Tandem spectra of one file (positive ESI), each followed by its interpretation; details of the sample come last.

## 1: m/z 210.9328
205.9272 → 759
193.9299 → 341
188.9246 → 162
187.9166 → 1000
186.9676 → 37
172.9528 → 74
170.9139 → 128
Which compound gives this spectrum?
Likely inorganic or metal-containing ion. RT = 24 s

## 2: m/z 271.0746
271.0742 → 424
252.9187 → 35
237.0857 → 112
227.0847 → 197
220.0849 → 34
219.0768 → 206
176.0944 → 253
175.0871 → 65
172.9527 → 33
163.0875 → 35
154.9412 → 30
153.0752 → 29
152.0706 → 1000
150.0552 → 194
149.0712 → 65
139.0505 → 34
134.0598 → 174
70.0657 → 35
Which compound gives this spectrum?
[M+H]+ of C11H14N2O4S; best candidate, uncertain: Cc1ncc(CO)c(C2NC(C(=O)O)CS2)c1O. Likely class: Carboxylic acids and derivatives. RT = 24 s.
Ranked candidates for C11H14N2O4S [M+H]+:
  55% Cc1ncc(CO)c(C2NC(C(=O)O)CS2)c1O
  7% Cc1ncc(CO)c(C=NC(CS)C(=O)O)c1O (in silico)
  38% none of these

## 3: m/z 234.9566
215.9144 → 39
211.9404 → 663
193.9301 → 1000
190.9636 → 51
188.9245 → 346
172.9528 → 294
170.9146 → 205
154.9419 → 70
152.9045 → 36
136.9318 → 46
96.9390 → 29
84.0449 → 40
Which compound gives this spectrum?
Likely inorganic or metal-containing ion. RT = 25 s

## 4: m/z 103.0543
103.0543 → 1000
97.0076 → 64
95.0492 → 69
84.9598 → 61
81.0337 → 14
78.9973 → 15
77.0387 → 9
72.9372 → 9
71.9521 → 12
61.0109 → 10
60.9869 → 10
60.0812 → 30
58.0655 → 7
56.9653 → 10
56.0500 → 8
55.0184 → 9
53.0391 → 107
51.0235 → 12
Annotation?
Composition C8H7+; not identified further. This ion alone may not settle the call. RT = 29 s

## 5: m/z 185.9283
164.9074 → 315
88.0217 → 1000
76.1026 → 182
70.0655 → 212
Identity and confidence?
Likely inorganic or metal-containing ion. This scan alone may not settle the call. RT = 30 s

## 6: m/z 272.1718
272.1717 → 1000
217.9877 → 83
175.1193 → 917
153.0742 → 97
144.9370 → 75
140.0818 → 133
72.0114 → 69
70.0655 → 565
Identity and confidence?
Tentative composition C11H22N5O3+. RT = 30 s

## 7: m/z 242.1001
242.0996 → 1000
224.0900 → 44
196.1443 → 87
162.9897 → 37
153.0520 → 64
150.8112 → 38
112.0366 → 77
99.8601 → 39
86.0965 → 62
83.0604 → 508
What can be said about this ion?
Composition C9H17NNaO5+; not identified further. RT = 32 s

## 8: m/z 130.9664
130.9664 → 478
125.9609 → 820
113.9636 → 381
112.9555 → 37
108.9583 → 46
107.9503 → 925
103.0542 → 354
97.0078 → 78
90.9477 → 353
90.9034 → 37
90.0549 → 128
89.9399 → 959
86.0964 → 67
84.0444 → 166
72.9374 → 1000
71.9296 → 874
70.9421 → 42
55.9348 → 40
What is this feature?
Likely inorganic or metal-containing ion. RT = 33 s

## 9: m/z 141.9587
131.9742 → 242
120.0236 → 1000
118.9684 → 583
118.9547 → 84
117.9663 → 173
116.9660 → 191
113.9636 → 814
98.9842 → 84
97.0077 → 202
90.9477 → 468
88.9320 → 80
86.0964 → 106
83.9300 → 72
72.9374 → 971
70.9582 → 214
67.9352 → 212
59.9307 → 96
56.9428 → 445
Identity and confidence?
Likely inorganic or metal-containing ion. RT = 33 s

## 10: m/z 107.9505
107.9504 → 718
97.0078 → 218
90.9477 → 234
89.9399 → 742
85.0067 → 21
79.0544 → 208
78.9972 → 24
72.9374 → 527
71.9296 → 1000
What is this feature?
Likely inorganic or metal-containing ion. RT = 33 s

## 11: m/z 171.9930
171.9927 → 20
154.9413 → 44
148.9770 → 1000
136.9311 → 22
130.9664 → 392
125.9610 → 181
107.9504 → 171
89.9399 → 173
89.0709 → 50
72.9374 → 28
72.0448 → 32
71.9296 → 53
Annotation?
Likely inorganic or metal-containing ion. RT = 34 s

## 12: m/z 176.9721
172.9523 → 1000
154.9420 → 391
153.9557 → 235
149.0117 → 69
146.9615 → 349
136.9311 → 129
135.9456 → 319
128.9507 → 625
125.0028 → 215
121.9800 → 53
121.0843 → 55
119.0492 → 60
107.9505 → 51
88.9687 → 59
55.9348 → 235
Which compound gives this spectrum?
Likely iron adduct ion: FeC3H7NO4+. RT = 36 s

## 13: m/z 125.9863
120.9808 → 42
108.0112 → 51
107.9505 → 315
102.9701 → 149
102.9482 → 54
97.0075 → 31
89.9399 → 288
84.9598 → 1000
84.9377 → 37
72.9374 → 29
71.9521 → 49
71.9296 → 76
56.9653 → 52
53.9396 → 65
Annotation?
Likely inorganic or metal-containing ion. RT = 37 s

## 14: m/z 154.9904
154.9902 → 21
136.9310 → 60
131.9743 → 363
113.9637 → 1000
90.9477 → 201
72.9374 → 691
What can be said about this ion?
Likely inorganic or metal-containing ion. RT = 38 s

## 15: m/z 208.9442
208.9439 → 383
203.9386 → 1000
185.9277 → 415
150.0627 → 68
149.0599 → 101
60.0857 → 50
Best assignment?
Likely inorganic or metal-containing ion. RT = 45 s

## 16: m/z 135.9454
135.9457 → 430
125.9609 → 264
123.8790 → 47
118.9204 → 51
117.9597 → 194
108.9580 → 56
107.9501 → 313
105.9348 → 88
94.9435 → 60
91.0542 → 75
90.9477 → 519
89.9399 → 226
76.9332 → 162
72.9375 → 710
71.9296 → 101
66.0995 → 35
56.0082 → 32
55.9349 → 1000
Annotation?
Likely inorganic or metal-containing ion. RT = 45 s

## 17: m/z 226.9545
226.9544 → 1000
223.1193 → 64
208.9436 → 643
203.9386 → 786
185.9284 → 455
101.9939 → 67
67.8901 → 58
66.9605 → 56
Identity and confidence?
Likely inorganic or metal-containing ion. RT = 48 s

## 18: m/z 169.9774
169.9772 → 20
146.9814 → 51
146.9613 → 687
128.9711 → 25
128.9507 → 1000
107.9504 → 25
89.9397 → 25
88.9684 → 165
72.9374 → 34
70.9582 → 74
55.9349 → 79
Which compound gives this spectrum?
Likely inorganic or metal-containing ion. RT = 54 s

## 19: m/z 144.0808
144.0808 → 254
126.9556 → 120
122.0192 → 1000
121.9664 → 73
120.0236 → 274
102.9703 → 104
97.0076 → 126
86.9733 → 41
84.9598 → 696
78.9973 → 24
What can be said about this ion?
Likely inorganic or metal-containing ion. This scan alone may not settle the call. RT = 55 s

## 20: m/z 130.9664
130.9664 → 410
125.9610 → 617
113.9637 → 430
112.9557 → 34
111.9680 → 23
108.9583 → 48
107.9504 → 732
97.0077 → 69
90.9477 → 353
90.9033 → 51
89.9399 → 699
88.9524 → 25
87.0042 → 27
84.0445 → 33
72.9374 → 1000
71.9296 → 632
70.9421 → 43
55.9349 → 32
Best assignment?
Likely inorganic or metal-containing ion. RT = 63 s

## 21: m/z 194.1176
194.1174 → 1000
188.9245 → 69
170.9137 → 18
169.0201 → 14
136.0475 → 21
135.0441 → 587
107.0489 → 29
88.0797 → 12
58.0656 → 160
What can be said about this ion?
[M]+ of C11H16NO2; best candidate, uncertain: (4-carboxyphenyl)methyl-trimethylazanium, C[N+](C)(C)Cc1ccc(C(=O)O)cc1. RT = 63 s.
Ranked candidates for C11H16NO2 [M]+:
  57% (4-carboxyphenyl)methyl-trimethylazanium, C[N+](C)(C)Cc1ccc(C(=O)O)cc1
  6% (3-carboxyphenyl)methyl-trimethylazanium, C[N+](C)(C)Cc1cccc(C(=O)O)c1
  37% none of these

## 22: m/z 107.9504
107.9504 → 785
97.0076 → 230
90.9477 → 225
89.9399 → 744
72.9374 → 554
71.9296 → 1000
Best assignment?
Likely inorganic or metal-containing ion. RT = 64 s

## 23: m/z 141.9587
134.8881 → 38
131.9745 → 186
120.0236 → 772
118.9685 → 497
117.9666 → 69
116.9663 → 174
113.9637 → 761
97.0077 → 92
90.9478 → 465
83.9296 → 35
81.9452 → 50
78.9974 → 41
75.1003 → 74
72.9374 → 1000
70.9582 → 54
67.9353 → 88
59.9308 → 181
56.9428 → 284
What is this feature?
Likely inorganic or metal-containing ion. RT = 66 s

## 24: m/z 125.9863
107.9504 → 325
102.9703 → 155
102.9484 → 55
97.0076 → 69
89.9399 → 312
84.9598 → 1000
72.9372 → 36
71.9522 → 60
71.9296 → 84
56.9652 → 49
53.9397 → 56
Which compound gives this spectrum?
Likely inorganic or metal-containing ion. RT = 68 s

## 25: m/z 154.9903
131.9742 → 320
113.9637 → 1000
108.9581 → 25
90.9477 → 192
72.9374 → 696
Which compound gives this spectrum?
Likely inorganic or metal-containing ion. RT = 69 s

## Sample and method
Organism or sample type: Mus musculus
Instrument: Q Exactive
Study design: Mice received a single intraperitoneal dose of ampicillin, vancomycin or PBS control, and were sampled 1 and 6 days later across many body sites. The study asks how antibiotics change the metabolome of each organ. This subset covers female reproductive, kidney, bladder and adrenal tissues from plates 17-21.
Sex: female
Method: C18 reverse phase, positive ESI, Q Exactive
Material: bladder
Extract: methanol-water (1:1)
Study: ABX 3D Mouse Plates 17-21
